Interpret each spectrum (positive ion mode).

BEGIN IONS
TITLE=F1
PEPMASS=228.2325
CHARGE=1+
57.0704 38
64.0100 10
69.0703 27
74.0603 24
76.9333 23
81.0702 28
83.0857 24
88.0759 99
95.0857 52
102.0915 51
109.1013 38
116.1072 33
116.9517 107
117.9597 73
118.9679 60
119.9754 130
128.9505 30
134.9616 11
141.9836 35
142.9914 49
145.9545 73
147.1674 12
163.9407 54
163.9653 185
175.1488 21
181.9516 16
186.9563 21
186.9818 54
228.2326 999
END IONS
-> The ion is C14H30NO+. Observed at 11.4 min.

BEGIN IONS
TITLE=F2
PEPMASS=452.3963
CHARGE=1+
66.8811 50
89.0599 500
89.9054 54
105.9783 61
133.0862 505
173.8829 73
177.1116 95
183.8508 71
239.1493 999 C10H23O6+
365.9209 73
452.3953 139 precursor
END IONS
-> [M+NH4]+ of C24H50O6; probably CCCCCCCCCCCCCCOCCOCCOCCOCCOCCO or a near isomer. Class: Organooxygen compounds. (p = 0.73). Observed at 11.5 min.
Structure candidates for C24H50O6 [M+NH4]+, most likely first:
  0.73 CCCCCCCCCCCCCCOCCOCCOCCOCCOCCO
  0.27 other

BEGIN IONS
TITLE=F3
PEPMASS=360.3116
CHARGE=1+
57.0705 51 C4H9+
58.9413 42
67.0546 66 C5H7+
81.0702 89 C6H9+
85.0652 47 C5H9O+
93.0704 100 C7H9+
93.9139 42
95.0493 999 C6H7O+
95.0859 101 C7H11+
106.9702 55
107.0861 120 C8H11+
109.0650 152 C7H9O+
111.9072 48
112.9492 47
113.0597 47 C6H9O2+
123.0810 45 C8H11O+
135.0813 221 C9H11O+
153.0912 452 C9H13O2+
165.8129 49
207.9382 45
319.2253 422
325.3018 70
END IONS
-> Best ion formula, uncertain: C20H42NO4+. This spectrum alone may not be enough to confirm it. (p = 0.57). Observed at 11.4 min.

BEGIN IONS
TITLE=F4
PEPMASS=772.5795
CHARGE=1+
55.0549 13
57.0341 999 C3H5O+
59.0497 322 C3H7O+
64.9376 10
81.0700 69 C6H9+
87.0441 17
91.8919 16
97.0649 34
99.0806 173 C6H11O+
101.0964 45 C6H13O+
115.0757 183 C6H11O2+
117.0909 66 C6H13O2+
157.1227 388 C9H17O2+
175.1333 19
194.0658 12
215.1643 27
233.1762 12
661.3703 14
724.1005 12
766.0674 14
END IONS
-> Likely formula C39H78O13 ([M+NH4]+, ion C39H82NO13+). (p = 0.82). Observed at 11.4 min.
Structure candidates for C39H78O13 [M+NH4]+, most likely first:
  0.13 C=CCOCC(C)OCC(C)OCC(C)OCC(C)OCC(C)OCC(C)OCC(C)OCC(C)OCC(C)OCC(C)OCC(C)OCC(C)O (in silico)
  0.06 C=CCOC(C)COC(C)COC(C)COC(C)COC(C)COC(C)COC(C)COC(C)COC(C)COC(C)COC(C)COC(C)CO (in silico)
  0.81 other

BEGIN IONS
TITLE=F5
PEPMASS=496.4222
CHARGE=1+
57.0340 122 C3H5O+
59.0497 229 C3H7O+
79.1115 48
89.0599 858
133.0862 640
152.8826 58
177.1126 140
283.1761 999 C12H27O7+
337.7646 66
455.3141 536
496.4239 167 precursor
END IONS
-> Likely formula C26H54O7 ([M+NH4]+, ion C26H58NO7+). (p = 0.88). Observed at 11.4 min.
Structure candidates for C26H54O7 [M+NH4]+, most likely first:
  0.30 3,6,9,12,15,18-Hexaoxadotriacontan-1-ol, CCCCCCCCCCCCCCOCCOCCOCCOCCOCCOCCO
  0.07 CCCCCCCCCCCCC(C)OCCOCCOCCOCCOCCOCCO (in silico)
  0.63 other

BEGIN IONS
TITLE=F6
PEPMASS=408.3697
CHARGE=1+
71.0860 53 C5H11+
89.0600 416
133.0860 296
159.1517 65
195.1228 999 C8H19O5+
292.2774 65
408.3721 93 precursor
END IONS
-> Likely formula C22H46O5 ([M+NH4]+, ion C22H50NO5+). Class: Organooxygen compounds. (p = 0.84). Observed at 11.5 min.
Structure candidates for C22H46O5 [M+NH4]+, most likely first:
  0.30 2-[2-[2-(2-tetradecoxyethoxy)ethoxy]ethoxy]ethanol, CCCCCCCCCCCCCCOCCOCCOCCOCCO
  0.03 CCCCCCCCCCCCC(C)OCCOCCOCCOCCO (in silico)
  0.67 other

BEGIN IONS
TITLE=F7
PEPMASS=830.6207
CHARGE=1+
54.9121 22
57.0341 999 C3H5O+
59.0497 331 C3H7O+
81.0700 72 C6H9+
99.0806 167 C6H11O+
101.0961 56 C6H13O+
115.0755 190 C6H11O2+
117.0914 57 C6H13O2+
118.8766 28
146.9306 25
146.9422 31
157.1225 504 C9H17O2+
175.1333 30
232.8419 24
260.1226 24
END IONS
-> Likely formula C42H84O14 ([M+NH4]+, ion C42H88NO14+). (p = 0.83). Observed at 11.6 min.
Structure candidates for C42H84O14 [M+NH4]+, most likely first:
  0.15 C=CCOC(C)COC(C)COC(C)COC(C)COC(C)COC(C)COC(C)COC(C)COC(C)COC(C)COC(C)COC(C)COC(C)CO (in silico)
  0.06 C=CCOCC(C)OCC(C)OCC(C)OCC(C)OCC(C)OCC(C)OCC(C)OCC(C)OCC(C)OCC(C)OCC(C)OCC(C)OCC(C)O (in silico)
  0.79 other

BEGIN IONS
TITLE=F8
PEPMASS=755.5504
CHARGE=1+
52.0475 20
53.0030 37
57.0341 999 C3H5O+
59.0497 429 C3H7O+
81.0705 81 C6H9+
85.9118 27
97.0649 39
99.0805 150 C6H11O+
101.0968 27
115.0754 215 C6H11O2+
117.0914 89 C6H13O2+
125.0213 43
153.0524 156
157.1227 356 C9H17O2+
237.1647 30
249.1820 33
337.2352 161
441.2995 66
END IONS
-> Best ion formula, uncertain: C39H79O13+. Another ion of the same compound would help confirm this. (p = 0.59). Observed at 11.4 min.

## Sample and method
Instrument: Q Exactive
Extract: methanol-water 1:1
Method: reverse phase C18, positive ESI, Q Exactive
Material: Burger
Title: Burger ingredients common human diet
Accession: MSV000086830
